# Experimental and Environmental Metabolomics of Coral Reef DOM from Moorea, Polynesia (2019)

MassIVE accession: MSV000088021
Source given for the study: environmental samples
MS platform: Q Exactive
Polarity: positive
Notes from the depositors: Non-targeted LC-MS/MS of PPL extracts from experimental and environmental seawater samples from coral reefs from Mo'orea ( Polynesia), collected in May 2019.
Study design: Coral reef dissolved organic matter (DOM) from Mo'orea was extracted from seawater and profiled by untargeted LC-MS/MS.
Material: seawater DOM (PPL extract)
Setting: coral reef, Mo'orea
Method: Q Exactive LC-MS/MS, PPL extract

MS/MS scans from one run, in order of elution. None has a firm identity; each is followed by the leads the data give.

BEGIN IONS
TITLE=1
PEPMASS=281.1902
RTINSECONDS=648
81.070 107 C6H9+
93.070 79 C7H9+ (C13H16O lost)
95.086 99 C7H11+ (C13H14O lost)
105.070 86 C8H9+ (C12H16O lost)
107.086 78 C8H11+ (C12H14O lost)
109.101 81 C8H13+ (C12H12O lost)
119.086 84 C9H11+ (C11H14O lost)
121.101 60 C9H13+ (C11H12O lost)
131.086 50 C10H11+ (C10H14O lost)
133.101 59 C10H13+ (C10H12O lost)
143.086 65 C11H11+ (C9H14O lost)
145.101 69 C11H13+ (C9H12O lost)
147.117 66 C11H15+ (C9H10O lost)
155.086 80 C12H11+ (C8H14O lost)
157.102 79 C12H13+ (C8H12O lost)
159.117 71 C12H15+ (C8H10O lost)
169.101 103 C13H13+ (C7H12O lost)
171.117 55 C13H15+ (C7H10O lost)
181.101 67 C14H13+ (C6H12O lost)
183.117 117 C14H15+ (C6H10O lost)
195.117 89 C15H15+ (C5H10O lost)
197.133 145 C15H17+ (C5H8O lost)
207.117 89 C16H15+ (C4H10O lost)
209.133 49 C16H17+ (C4H8O lost)
211.148 68 C16H19+ (C4H6O lost)
221.133 101 C17H17+ (C3H8O lost)
222.104 75
223.148 66 C17H19+ (C3H6O lost)
225.128 105 C16H17O+ (C4H8 lost)
239.143 71 C17H19O+ (C3H6 lost)
249.128 245
250.136 61
251.144 51 C18H19O+ (C2H6 lost)
253.195 167 C19H25+ (CO lost)
263.180 150 C20H23+ (H2O lost)
281.191 999 C20H25O+ (precursor)
END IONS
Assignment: Ion formula C20H25O+; adduct and structure open.

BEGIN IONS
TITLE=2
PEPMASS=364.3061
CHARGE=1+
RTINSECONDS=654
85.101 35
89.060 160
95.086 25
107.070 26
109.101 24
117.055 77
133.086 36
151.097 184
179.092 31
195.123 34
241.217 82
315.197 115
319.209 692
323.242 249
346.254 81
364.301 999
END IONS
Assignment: Small ions: 151.097 C6H15O4+, 133.086 C6H13O3+, 117.055 C5H9O3+, 89.060 C4H9O2+, 85.101 C6H13+. Often a marker: 89.060 (polyethylene glycol unit); isomers are possible.

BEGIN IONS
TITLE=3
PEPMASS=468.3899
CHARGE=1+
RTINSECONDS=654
89.060 999
133.086 654
177.112 199
195.123 44 C8H19O5+
239.149 45 C10H23O6+
283.176 635 C12H27O7+ (C12H27N lost)
END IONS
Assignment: C24H54NO7+; most likely C24H50O7 as [M+NH4]+. No structure assigned.
Structure candidates for C24H50O7 [M+NH4]+, most likely first: Hexaethylene glycol monododecyl ether, CCCCCCCCCCCCOCCOCCOCCOCCOCCOCCO (38%); CCCCCCCCCCC(C)OCCOCCOCCOCCOCCOCCO (in silico) (5%); none of these (57%)
